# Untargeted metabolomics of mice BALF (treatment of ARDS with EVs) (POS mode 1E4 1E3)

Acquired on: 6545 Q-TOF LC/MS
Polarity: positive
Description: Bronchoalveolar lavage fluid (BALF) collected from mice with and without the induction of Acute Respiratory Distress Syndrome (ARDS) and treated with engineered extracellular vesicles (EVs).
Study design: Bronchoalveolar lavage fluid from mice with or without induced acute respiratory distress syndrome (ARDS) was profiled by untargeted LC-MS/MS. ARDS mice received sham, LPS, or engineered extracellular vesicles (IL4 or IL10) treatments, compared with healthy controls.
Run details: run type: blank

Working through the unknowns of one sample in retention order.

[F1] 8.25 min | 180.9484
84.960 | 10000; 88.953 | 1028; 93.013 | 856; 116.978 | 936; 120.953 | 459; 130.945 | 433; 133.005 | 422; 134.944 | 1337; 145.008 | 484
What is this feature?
Likely inorganic or metal-containing ion. (p = 0.80)

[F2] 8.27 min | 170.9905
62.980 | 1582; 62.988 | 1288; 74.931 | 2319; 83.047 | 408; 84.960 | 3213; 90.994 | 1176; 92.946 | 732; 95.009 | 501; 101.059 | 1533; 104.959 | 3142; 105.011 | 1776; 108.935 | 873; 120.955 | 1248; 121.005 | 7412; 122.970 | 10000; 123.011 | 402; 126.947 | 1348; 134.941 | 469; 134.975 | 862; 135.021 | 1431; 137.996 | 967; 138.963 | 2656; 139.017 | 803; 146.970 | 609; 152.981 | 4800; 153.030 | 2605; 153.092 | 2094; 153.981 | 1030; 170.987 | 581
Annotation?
Likely inorganic or metal-containing ion. (p = 0.80)

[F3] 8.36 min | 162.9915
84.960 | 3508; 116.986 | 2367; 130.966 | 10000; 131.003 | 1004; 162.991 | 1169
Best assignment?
Likely inorganic or metal-containing ion. (p = 0.80)

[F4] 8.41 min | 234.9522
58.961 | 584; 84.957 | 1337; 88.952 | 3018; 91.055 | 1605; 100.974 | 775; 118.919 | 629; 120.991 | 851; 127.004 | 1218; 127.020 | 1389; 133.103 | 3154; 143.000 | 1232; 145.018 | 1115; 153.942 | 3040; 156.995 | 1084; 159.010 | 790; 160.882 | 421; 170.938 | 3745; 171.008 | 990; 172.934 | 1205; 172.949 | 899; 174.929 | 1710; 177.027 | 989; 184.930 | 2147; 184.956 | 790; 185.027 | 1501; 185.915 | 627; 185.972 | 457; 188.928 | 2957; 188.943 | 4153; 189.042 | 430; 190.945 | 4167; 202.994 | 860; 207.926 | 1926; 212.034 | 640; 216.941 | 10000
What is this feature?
Precursor loses H2O to 216.941, C2H4O2 to 174.929. No formula scored well. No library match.

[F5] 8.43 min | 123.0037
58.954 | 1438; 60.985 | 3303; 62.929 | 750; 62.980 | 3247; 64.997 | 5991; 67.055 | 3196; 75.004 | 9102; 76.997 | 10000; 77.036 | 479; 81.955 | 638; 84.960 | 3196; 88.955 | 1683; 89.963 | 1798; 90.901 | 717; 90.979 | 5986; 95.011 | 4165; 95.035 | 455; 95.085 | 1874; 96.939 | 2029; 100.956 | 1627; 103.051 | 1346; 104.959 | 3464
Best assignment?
Likely inorganic or metal-containing ion. This scan alone may not settle the call. (p = 0.77)

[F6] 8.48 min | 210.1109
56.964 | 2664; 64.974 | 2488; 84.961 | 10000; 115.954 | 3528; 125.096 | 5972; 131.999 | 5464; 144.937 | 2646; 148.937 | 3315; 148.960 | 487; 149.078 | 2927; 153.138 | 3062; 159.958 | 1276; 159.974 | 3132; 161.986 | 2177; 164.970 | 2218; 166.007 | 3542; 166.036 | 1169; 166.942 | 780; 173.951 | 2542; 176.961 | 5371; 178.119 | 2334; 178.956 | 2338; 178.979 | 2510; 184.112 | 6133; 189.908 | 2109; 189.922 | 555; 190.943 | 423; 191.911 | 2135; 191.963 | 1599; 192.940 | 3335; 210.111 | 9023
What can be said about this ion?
Tentative composition C9H17NNaO3+. Another ion of the same compound would help confirm this. Some main peaks are unassigned, so the spectrum may be mixed.

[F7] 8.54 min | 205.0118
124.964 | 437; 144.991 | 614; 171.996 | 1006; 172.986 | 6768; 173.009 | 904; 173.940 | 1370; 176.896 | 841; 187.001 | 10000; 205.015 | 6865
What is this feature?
Precursor loses H2O to 187.001, CH4O to 172.986. Tentative formulas, best first: C3H10O8P+ (score 0.72, explains 52%). If right, neutral C3H9O8P, [M+H]+. Assuming C3H10O8P+: main product ions: 187.001 C3H8O7P+, 172.986 C2H6O7P+, 144.991 CH6O6P+, 124.964 CH2O5P+. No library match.

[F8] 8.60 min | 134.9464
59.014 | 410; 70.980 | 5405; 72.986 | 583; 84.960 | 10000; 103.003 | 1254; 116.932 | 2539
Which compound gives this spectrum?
Likely inorganic or metal-containing ion. (p = 0.80)

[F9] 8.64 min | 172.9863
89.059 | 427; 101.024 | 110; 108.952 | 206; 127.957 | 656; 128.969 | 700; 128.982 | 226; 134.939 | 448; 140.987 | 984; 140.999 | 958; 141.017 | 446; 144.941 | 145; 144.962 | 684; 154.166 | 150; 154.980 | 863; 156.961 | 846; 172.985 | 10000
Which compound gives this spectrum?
Likely inorganic or metal-containing ion. This scan alone may not settle the call. (p = 0.78)

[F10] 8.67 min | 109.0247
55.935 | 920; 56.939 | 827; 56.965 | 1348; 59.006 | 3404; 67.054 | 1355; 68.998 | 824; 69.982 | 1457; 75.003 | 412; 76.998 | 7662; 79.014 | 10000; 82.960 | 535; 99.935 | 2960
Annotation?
Precursor loses CH2O to 79.014, CH4O to 76.998. No formula scored well. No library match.

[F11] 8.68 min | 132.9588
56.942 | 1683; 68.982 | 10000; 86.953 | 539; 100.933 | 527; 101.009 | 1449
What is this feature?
Likely inorganic or metal-containing ion. (p = 0.80)

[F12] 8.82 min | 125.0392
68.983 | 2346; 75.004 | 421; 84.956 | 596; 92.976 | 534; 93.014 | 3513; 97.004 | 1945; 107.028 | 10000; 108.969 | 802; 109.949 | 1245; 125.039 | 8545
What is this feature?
Likely aluminium adduct ion: AlC2H10O4+. (p = 0.79)

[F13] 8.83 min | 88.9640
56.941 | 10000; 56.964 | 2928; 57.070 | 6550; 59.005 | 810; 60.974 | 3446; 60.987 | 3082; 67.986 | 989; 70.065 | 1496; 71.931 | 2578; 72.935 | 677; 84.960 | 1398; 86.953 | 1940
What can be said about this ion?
Likely inorganic or metal-containing ion. (p = 0.80)

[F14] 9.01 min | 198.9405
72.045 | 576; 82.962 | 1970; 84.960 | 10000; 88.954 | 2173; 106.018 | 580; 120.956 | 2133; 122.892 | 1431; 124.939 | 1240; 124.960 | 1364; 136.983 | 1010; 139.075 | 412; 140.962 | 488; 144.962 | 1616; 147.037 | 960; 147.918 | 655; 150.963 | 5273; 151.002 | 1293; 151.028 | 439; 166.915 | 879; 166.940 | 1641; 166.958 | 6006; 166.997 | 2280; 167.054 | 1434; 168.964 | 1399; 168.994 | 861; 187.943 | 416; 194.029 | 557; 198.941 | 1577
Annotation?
Precursor loses C2H2O3 to 124.939. No formula scored well. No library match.

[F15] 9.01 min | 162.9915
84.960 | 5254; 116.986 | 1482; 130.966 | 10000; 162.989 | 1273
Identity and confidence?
Likely inorganic or metal-containing ion. (p = 0.80)

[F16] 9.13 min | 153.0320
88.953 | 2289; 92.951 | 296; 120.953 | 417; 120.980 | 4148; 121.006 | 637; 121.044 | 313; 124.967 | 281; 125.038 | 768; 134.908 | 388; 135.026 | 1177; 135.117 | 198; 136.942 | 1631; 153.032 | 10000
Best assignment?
Precursor loses CO to 125.038, CH4O to 121.006. No formula scored well. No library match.
